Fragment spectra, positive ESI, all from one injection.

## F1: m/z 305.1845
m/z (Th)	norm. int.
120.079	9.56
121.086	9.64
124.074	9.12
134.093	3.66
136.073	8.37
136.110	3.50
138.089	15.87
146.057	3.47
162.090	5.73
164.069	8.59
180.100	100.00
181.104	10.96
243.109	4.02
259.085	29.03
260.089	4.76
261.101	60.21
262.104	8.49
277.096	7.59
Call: Composition C17H25N2O3+; not identified further. A better scan would help confirm this. RT = 3.2 min

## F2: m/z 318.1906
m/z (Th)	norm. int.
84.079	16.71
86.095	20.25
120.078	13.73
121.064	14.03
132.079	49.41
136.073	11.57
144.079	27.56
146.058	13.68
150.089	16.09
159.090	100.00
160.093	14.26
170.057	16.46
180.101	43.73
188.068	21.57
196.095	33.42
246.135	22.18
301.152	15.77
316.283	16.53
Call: Best ion formula, uncertain: C15H28NO6+. This spectrum alone may not be enough to confirm it. RT = 3.2 min

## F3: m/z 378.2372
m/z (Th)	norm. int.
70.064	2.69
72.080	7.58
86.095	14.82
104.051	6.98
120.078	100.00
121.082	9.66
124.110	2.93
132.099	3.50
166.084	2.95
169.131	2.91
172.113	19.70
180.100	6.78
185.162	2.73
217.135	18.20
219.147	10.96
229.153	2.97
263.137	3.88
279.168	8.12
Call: Likely formula C20H31N3O4 ([M+H]+, ion C20H32N3O4+). RT = 3.1 min.
Possible structures for C20H31N3O4 [M+H]+ (probability): Phe-Val-Ile, CCC(C)C(NC(=O)C(NC(=O)C(N)Cc1ccccc1)C(C)C)C(=O)O (0.05) | Phe-Leu-Val, CC(C)CC(NC(=O)C(N)Cc1ccccc1)C(=O)NC(C(=O)O)C(C)C (0.05) | Phe-Ile-Val, CCC(C)C(NC(=O)C(N)Cc1ccccc1)C(=O)NC(C(=O)O)C(C)C (0.04) | not listed (0.86)

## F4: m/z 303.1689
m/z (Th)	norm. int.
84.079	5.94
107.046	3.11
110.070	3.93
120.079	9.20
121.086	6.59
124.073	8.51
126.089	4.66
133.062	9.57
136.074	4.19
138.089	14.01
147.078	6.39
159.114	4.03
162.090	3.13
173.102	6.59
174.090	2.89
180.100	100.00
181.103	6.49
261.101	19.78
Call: Best ion formula, uncertain: C17H23N2O3+. RT = 3.2 min

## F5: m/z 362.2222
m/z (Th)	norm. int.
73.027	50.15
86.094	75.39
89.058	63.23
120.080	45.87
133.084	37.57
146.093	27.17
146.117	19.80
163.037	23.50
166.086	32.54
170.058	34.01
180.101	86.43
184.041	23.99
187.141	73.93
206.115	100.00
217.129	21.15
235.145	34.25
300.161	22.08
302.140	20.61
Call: Small ions: 146.117 C7H16NO2+, 89.058 C4H9O2+, 73.027 C3H5O2+. RT = 3.3 min

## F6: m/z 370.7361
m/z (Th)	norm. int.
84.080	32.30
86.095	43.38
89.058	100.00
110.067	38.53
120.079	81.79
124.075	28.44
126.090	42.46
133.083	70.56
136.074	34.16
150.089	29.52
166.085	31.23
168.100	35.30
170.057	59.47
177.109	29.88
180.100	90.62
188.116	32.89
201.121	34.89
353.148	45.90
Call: Small ions: 89.058 C4H9O2+, 86.095 C5H12N+, 84.080 C5H10N+. RT = 3.3 min

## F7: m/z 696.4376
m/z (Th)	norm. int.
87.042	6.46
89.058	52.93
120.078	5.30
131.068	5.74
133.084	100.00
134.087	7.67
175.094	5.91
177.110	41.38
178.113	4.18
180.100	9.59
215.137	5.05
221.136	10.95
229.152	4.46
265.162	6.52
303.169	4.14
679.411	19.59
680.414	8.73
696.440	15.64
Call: Likely HO-PEG15-OH, OCCOCCOCCOCCOCCOCCOCCOCCOCCOCCOCCOCCOCCOCCOCCO (C30H62O16, [M+NH4]+). Likely class: Organooxygen compounds. RT = 3.2 min.
Possible structures for C30H62O16 [M+NH4]+ (probability): HO-PEG15-OH, OCCOCCOCCOCCOCCOCCOCCOCCOCCOCCOCCOCCOCCOCCOCCO (0.74) | not listed (0.26)

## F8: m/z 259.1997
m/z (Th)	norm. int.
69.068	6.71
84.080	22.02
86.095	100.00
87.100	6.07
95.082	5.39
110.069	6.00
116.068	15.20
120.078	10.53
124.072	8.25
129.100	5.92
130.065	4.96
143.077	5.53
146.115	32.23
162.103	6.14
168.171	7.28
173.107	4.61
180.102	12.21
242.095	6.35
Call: Likely formula C13H26N2O3 ([M+H]+, ion C13H27N2O3+). Likely class: Carboxylic acids and derivatives. A better scan would help confirm this. RT = 3.1 min

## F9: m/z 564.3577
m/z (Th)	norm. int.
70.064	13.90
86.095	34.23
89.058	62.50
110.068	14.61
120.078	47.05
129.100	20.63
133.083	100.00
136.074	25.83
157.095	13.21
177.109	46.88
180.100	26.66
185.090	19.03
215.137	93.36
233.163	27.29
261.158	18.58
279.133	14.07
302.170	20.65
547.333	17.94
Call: Composition C24H54NO13+; not identified further. A better scan would help confirm this. RT = 3.1 min

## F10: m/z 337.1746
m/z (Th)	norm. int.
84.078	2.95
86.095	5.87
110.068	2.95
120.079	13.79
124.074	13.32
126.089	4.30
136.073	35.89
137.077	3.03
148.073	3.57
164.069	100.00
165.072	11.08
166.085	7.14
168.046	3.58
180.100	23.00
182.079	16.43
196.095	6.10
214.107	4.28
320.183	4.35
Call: Small ions: 86.095 C5H12N+. RT = 3.2 min

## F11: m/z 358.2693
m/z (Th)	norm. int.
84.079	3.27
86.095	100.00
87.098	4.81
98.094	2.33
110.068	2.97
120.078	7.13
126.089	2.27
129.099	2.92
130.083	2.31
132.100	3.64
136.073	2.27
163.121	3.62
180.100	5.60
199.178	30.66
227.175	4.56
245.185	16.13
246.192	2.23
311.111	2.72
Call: Likely formula C18H35N3O4 ([M+H]+, ion C18H36N3O4+). RT = 3.1 min.
Possible structures for C18H35N3O4 [M+H]+ (probability): Leu-leu-leu, CC(C)CC(N)C(=O)NC(CC(C)C)C(=O)NC(CC(C)C)C(=O)O (0.15) | Ile-Ile-Ile, CCC(C)C(N)C(=O)NC(C(=O)NC(C(=O)O)C(C)CC)C(C)CC (0.04) | not listed (0.81)

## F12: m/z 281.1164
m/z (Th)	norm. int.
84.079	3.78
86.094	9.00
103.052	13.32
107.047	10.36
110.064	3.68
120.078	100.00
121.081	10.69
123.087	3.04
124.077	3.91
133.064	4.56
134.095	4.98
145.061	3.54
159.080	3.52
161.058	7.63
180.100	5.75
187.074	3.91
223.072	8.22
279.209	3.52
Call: Composition C18H17O3+; not identified further. A better scan would help confirm this. RT = 3.2 min

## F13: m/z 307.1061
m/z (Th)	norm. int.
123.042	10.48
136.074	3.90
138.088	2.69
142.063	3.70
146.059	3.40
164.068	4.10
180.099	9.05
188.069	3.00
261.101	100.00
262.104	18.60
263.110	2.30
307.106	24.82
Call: Likely formula C18H14N2O3 ([M+H]+, ion C18H15N2O3+). RT = 3.1 min

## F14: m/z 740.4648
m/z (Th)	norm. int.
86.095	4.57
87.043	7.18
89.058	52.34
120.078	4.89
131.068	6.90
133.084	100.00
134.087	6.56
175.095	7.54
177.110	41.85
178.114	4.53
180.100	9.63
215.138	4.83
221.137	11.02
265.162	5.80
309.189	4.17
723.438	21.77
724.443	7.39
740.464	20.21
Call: Tentatively HO-PEG16-OH, OCCOCCOCCOCCOCCOCCOCCOCCOCCOCCOCCOCCOCCOCCOCCOCCO (C32H66O17, [M+NH4]+). Likely class: Organooxygen compounds. RT = 3.3 min.
Possible structures for C32H66O17 [M+NH4]+ (probability): HO-PEG16-OH, OCCOCCOCCOCCOCCOCCOCCOCCOCCOCCOCCOCCOCCOCCOCCOCCO (0.67) | not listed (0.33)

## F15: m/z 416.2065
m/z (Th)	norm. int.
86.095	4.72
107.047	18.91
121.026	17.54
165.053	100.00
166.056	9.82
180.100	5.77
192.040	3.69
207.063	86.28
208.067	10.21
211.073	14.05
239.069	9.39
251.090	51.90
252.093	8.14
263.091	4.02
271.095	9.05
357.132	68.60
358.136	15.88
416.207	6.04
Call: Mass differences fit C3H9N to 357.132. Best ion formula, uncertain: C23H30NO6+. RT = 3.2 min

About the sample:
Source: Homo sapiens
Acquired on: maXis
Material: homogenized human fecal material
Method: positive polarity, maXis Q-TOF
Title: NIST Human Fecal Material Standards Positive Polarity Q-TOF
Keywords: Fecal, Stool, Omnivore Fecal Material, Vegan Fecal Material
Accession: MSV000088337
